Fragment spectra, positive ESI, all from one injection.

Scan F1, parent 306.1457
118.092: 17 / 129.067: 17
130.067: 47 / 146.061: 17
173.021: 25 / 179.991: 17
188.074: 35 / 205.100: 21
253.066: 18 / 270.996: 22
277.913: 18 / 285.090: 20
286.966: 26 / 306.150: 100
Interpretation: Unknown. Observed at 104 s.

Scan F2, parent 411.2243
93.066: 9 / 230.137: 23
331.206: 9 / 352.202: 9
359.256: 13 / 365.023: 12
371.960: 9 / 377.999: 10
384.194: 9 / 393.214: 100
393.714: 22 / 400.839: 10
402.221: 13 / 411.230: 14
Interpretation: Neutral losses: H2O to 393.214. Candidate ion formulas, none certain: C23H28FN4O2+ (57% of fragment height). The first would be C23H27FN4O2 as [M+H]+. Observed at 119 s.

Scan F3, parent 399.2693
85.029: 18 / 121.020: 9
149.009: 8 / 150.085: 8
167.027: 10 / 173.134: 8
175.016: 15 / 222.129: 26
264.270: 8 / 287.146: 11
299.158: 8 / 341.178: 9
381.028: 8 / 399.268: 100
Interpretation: Small ions: 85.029 C4H5O2+. Observed at 406 s.

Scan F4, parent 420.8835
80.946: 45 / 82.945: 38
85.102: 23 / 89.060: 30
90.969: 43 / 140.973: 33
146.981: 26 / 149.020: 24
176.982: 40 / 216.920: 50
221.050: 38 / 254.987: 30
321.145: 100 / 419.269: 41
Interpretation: Small ions: 89.060 C4H9O2+, 85.102 C6H13+. Commonly read as 89.060 (polyethylene glycol unit), though other structures fit. Observed at 573 s.

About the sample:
Organism: Homo sapiens
Mass spectrometer: impact
Material: feces
Extract: ethanol-water (9:1)
Method: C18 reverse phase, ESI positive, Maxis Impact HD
Time: day 0
Clinical group: healthy
Dataset: Malawi Legume Study
Keywords: Stool, metabolomics
Repository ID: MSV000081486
